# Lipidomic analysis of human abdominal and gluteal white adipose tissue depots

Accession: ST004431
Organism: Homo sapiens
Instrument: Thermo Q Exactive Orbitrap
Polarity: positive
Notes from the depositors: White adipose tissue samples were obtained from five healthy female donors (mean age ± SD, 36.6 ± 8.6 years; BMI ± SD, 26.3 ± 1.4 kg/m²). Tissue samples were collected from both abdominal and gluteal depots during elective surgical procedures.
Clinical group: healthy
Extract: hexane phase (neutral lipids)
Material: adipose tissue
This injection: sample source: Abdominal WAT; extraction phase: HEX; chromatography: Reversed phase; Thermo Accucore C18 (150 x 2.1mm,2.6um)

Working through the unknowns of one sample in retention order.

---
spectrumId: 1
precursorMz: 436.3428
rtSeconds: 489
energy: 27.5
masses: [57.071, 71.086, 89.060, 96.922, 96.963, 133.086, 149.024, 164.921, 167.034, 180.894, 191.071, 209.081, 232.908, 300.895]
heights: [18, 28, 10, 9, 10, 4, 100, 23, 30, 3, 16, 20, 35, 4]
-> Tentatively Diisononyl phthalate, CC(C)CCCCCCOC(=O)c1ccccc1C(=O)OCCCCCCC(C)C or a related isomer (C26H42O4, [M+NH4]+). Likely class: Benzene and substituted derivatives.
Assigned peaks: 57.071 = C4H9+; 71.086 = C5H11+; 149.024 = C8H5O3+; 167.034 = C8H7O4+; 191.071 = C11H11O3+; 209.081 = C11H13O4+
Chance of each structure for C26H42O4 [M+NH4]+: 0.27 Diisononyl phthalate, CC(C)CCCCCCOC(=O)c1ccccc1C(=O)OCCCCCCC(C)C; 0.03 3-O-pentadecyl 1-O-propyl benzene-1,3-dicarboxylate, CCCCCCCCCCCCCCCOC(=O)c1cccc(C(=O)OCCC)c1; 0.03 Dinonyl phthalate, CCCCCCCCCOC(=O)c1ccccc1C(=O)OCCCCCCCCC; 0.03 Octyl decyl phthalate, CCCCCCCCCCOC(=O)c1ccccc1C(=O)OCCCCCCCC; 0.64 other

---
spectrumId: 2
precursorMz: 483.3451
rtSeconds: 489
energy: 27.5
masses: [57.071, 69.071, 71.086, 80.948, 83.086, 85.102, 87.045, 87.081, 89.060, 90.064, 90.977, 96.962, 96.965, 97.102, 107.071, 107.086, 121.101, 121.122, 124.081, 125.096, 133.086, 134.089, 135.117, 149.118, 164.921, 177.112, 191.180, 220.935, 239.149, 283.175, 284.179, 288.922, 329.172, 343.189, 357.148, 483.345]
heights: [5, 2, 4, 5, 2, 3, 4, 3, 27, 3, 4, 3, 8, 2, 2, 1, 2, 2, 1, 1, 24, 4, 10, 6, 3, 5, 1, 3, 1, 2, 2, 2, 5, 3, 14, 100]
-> C29H48NaO4+; most likely C29H48O4 as [M+Na]+. No structure assigned. Likely class: Benzene and substituted derivatives.
Assigned peaks: 57.071 = C4H9+; 69.071 = C5H9+; 71.086 = C5H11+; 83.086 = C6H11+; 85.102 = C6H13+; 87.045 = C4H7O2+; 87.081 = C5H11O+; 97.102 = C7H13+; 107.071 = C4H11O3+; 107.086 = C8H11+; 125.096 = C8H13O+; 191.180 = C14H23+; 343.189 = C19H28NaO4+; 483.345 = precursor
Chance of each structure for C29H48O4 [M+Na]+: 0.18 1-O-decyl 2-O-undecyl benzene-1,2-dicarboxylate, CCCCCCCCCCCOC(=O)c1ccccc1C(=O)OCCCCCCCCCC; 0.06 CC(C)CCCCCCCCOC(=O)c1ccccc1C(=O)OCCCCCCCC(C)C; 0.76 other

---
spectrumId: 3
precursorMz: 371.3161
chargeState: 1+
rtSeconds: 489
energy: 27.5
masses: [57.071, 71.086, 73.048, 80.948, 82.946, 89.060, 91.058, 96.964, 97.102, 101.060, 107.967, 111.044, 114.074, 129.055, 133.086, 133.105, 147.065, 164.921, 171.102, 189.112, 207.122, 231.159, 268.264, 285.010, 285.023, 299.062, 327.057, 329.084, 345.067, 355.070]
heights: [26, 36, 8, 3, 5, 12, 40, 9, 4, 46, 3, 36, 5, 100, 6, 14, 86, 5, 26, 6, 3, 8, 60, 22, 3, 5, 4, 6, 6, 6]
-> [M+H]+ of C22H42O4; best candidate, uncertain: Di(2-ethylhexyl) adipate, CCCCC(CC)COC(=O)CCCCC(=O)OCC(CC)CCCC. Likely class: Fatty Acyls. The spectrum may be mixed.
Assigned peaks: 57.071 = C4H9+; 71.086 = C5H11+; 97.102 = C7H13+; 101.060 = C5H9O2+; 111.044 = C6H7O2+; 129.055 = C6H9O3+; 147.065 = C6H11O4+; 171.102 = C9H15O3+; 189.112 = C9H17O4+; 231.159 = C12H23O4+
Chance of each structure for C22H42O4 [M+H]+: 0.67 Di(2-ethylhexyl) adipate, CCCCC(CC)COC(=O)CCCCC(=O)OCC(CC)CCCC; 0.08 Dioctyl adipate, CCCCCCCCOC(=O)CCCCC(=O)OCCCCCCCC; 0.25 other

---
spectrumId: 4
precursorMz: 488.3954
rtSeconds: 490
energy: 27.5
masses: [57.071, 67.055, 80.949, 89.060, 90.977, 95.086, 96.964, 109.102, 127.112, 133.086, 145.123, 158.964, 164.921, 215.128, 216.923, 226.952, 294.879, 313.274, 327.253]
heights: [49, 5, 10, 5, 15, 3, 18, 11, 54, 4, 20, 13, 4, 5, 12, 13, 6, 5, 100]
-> Tentative composition C27H54NO6+.
Assigned peaks: 57.071 = C4H9+; 67.055 = C5H7+; 109.102 = C8H13+; 127.112 = C8H15O+; 145.123 = C8H17O2+; 215.128 = C11H19O4+; 327.253 = C19H35O4+

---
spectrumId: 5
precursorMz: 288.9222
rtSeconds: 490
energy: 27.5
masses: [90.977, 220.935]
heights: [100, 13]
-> Reads as inorganic or metal-containing ion.

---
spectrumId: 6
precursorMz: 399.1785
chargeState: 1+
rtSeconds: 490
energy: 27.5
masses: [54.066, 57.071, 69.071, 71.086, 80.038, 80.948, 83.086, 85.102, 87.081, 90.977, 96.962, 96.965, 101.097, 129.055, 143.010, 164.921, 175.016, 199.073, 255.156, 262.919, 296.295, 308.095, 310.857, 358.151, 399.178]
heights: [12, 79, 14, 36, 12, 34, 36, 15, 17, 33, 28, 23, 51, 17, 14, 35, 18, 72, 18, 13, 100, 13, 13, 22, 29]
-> Composition C18H32KO7+; not identified further. Likely class: Carboxylic acids and derivatives. This ion alone may not settle the call.
Assigned peaks: 57.071 = C4H9+; 69.071 = C5H9+; 71.086 = C5H11+; 83.086 = C6H11+; 85.102 = C6H13+; 87.081 = C5H11O+; 101.097 = C6H13O+; 129.055 = C6H9O3+; 143.010 = C4H8KO3+; 175.016 = C8H8KO2+; 199.073 = C8H16KO3+; 399.178 = precursor

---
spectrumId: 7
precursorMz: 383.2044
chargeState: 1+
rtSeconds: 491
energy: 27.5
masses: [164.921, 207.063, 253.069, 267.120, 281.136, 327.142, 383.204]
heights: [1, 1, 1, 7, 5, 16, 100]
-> Composition C18H32NaO7+; not identified further.

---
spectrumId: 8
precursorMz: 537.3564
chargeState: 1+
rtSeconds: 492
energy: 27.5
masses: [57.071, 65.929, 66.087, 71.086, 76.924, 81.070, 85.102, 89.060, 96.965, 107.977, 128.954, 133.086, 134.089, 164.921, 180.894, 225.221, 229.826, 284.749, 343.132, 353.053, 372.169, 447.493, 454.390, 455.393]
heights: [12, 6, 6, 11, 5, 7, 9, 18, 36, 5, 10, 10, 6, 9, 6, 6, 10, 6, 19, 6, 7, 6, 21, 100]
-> Composition C29H54KO6+; not identified further. This ion alone may not settle the call. Some main peaks are unassigned, so the spectrum may be mixed.

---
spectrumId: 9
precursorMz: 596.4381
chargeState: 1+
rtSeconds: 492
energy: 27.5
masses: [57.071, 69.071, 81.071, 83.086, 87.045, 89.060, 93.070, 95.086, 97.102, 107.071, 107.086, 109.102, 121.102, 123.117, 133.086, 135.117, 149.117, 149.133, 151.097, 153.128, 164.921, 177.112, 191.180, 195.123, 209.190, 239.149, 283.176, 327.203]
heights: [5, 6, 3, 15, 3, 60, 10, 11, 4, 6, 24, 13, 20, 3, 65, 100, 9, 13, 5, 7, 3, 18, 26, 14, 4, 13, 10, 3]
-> Tentative composition C30H62NO10+.
Assigned peaks: 57.071 = C4H9+; 69.071 = C5H9+; 83.086 = C6H11+; 89.060 = C4H9O2+; 93.070 = C7H9+; 95.086 = C7H11+; 97.102 = C7H13+; 107.071 = C4H11O3+; 107.086 = C8H11+; 109.102 = C8H13+; 133.086 = C6H13O3+; 151.097 = C6H15O4+; 153.128 = C10H17O+; 177.112 = C8H17O4+; 191.180 = C14H23+; 195.123 = C8H19O5+; 239.149 = C10H23O6+; 283.176 = C12H27O7+

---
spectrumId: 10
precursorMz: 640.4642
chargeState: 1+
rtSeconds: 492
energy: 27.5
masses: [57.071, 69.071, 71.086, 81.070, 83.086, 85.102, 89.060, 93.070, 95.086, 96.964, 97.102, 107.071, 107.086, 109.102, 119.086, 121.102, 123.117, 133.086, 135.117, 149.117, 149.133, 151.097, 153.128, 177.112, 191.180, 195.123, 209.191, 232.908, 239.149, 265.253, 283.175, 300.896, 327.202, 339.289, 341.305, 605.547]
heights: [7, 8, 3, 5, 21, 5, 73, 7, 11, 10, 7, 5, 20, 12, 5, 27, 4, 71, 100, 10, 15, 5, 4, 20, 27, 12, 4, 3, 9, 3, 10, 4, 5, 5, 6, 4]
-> Tentative composition C32H66NO11+. The call may need more than this one scan.
Assigned peaks: 57.071 = C4H9+; 69.071 = C5H9+; 81.070 = C6H9+; 83.086 = C6H11+; 85.102 = C6H13+; 89.060 = C4H9O2+; 93.070 = C7H9+; 95.086 = C7H11+; 97.102 = C7H13+; 107.071 = C4H11O3+; 107.086 = C8H11+; 109.102 = C8H13+; 119.086 = C9H11+; 133.086 = C6H13O3+; 151.097 = C6H15O4+; 153.128 = C10H17O+; 177.112 = C8H17O4+; 191.180 = C14H23+; 195.123 = C8H19O5+; 209.191 = C14H25O+; 327.202 = C14H31O8+; 341.305 = C21H41O3+

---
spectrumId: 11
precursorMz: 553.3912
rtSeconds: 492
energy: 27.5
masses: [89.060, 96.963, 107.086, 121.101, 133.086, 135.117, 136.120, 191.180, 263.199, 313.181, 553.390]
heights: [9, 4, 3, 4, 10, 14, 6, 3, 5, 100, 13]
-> Composition C30H58NaO5S+; not identified further. This ion alone may not settle the call.

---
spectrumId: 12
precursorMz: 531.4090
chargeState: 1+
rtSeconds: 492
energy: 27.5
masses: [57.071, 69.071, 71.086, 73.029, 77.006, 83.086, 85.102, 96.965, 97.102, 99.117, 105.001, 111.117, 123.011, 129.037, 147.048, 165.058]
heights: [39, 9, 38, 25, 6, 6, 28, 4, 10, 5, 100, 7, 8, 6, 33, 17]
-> [M+H]+ of C30H58O5S; probably CCCCCCCCCCCCOC(=O)CCSCCC(=O)OCCCCCCC(O)CCCCC or a near isomer. Likely class: Carboxylic acids and derivatives.
Assigned peaks: 57.071 = C4H9+; 69.071 = C5H9+; 71.086 = C5H11+; 73.029 = C3H5O2+; 77.006 = C2H5OS+; 83.086 = C6H11+; 85.102 = C6H13+; 97.102 = C7H13+; 99.117 = C7H15+; 105.001 = C3H5O2S+; 111.117 = C8H15+; 123.011 = C3H7O3S+; 129.037 = C6H9OS+; 147.048 = C6H11O2S+; 165.058 = C6H13O3S+
Chance of each structure for C30H58O5S [M+H]+: 0.30 Didodecyl 3,3'-sulphinylbispropionate, CCCCCCCCCCCCOC(=O)CC[S+]([O-])CCC(=O)OCCCCCCCCCCCC; 0.05 CCCCCCCCCCCCOC(=O)CCSCCC(=O)OCCCCCCC(O)CCCCC; 0.04 CCCCCCCCCCCCOC(=O)CCSCC(O)C(=O)OCCCCCCCCCCCC; 0.03 CC(C)CCCCCCCCCOC(=O)CC[S+]([O-])CCC(=O)OCCCCCCCCCC(C)C (in silico); 0.03 CCCCCCCCCCCCOC(=O)CCSCCC(=O)OCCCCCCCCCCCCO (in silico); 0.55 other

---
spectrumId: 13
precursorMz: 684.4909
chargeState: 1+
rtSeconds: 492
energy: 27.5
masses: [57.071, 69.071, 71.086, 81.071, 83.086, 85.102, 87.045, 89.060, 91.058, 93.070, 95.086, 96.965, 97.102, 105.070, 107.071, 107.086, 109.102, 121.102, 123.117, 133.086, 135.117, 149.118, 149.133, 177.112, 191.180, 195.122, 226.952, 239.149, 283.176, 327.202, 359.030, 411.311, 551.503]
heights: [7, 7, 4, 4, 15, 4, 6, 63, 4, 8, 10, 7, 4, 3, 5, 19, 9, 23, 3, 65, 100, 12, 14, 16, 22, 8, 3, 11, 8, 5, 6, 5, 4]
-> C34H70NO12+; most likely C34H66O12 as [M+NH4]+. No structure assigned.
Assigned peaks: 57.071 = C4H9+; 69.071 = C5H9+; 71.086 = C5H11+; 81.071 = C6H9+; 83.086 = C6H11+; 87.045 = C4H7O2+; 89.060 = C4H9O2+; 93.070 = C7H9+; 95.086 = C7H11+; 97.102 = C7H13+; 107.071 = C4H11O3+; 107.086 = C8H11+; 109.102 = C8H13+; 133.086 = C6H13O3+; 177.112 = C8H17O4+; 191.180 = C14H23+; 239.149 = C10H23O6+; 283.176 = C12H27O7+
Chance of each structure for C34H66O12 [M+NH4]+: 0.35 CC(C)CC(C)(C#CC(C)(CC(C)C)OCCOCCOCCOCCOCCO)OCCOCCOCCOCCOCCO; 0.65 other

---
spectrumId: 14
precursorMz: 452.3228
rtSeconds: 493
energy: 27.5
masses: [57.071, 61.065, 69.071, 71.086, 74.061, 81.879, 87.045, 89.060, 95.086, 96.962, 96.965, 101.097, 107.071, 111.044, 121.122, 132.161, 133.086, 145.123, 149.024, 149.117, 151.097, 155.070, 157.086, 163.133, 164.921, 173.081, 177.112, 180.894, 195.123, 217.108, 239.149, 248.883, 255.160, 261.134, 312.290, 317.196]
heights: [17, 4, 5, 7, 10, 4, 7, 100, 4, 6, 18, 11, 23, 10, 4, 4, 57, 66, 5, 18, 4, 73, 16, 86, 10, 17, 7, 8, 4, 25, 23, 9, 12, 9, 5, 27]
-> Likely Bis[2-(2-butoxyethoxy)ethyl] hexandioate, CCCCOCCOCCOC(=O)CCCCC(=O)OCCOCCOCCCC (C22H42O8, [M+NH4]+).
Assigned peaks: 57.071 = C4H9+ (*CCCC); 69.071 = C5H9+; 71.086 = C5H11+; 87.045 = C4H7O2+; 89.060 = C4H9O2+; 101.097 = C6H13O+ (*CCOCCCC); 107.071 = C4H11O3+; 111.044 = C6H7O2+; 133.086 = C6H13O3+; 145.123 = C8H17O2+ (*CCOCCOCCCC); 149.024 = C8H5O3+; 151.097 = C6H15O4+; 155.070 = C8H11O3+; 157.086 = C8H13O3+; 163.133 = C8H19O3+ (*OCCOCCOCCCC); 173.081 = C8H13O4+; 177.112 = C8H17O4+; 195.123 = C8H19O5+; 217.108 = C10H17O5+; 239.149 = C10H23O6+
Chance of each structure for C22H42O8 [M+NH4]+: 0.71 Bis[2-(2-butoxyethoxy)ethyl] hexandioate, CCCCOCCOCCOC(=O)CCCCC(=O)OCCOCCOCCCC; 0.29 other

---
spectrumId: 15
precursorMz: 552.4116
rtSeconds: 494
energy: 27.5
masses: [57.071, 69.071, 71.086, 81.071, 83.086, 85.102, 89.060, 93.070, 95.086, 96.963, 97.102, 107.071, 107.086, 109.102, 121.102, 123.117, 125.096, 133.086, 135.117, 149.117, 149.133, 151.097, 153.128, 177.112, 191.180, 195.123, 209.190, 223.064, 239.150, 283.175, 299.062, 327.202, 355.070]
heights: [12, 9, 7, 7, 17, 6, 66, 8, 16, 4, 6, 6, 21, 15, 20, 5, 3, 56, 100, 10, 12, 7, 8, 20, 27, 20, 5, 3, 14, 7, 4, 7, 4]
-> Tentative composition C28H58NO9+.
Assigned peaks: 57.071 = C4H9+; 69.071 = C5H9+; 71.086 = C5H11+; 81.071 = C6H9+; 83.086 = C6H11+; 85.102 = C6H13+; 89.060 = C4H9O2+; 93.070 = C7H9+; 95.086 = C7H11+; 97.102 = C7H13+; 107.071 = C4H11O3+; 107.086 = C8H11+; 109.102 = C8H13+; 133.086 = C6H13O3+; 151.097 = C6H15O4+; 153.128 = C10H17O+; 177.112 = C8H17O4+; 191.180 = C14H23+; 195.123 = C8H19O5+; 209.190 = C14H25O+; 239.150 = C10H23O6+; 283.175 = C12H27O7+; 327.202 = C14H31O8+
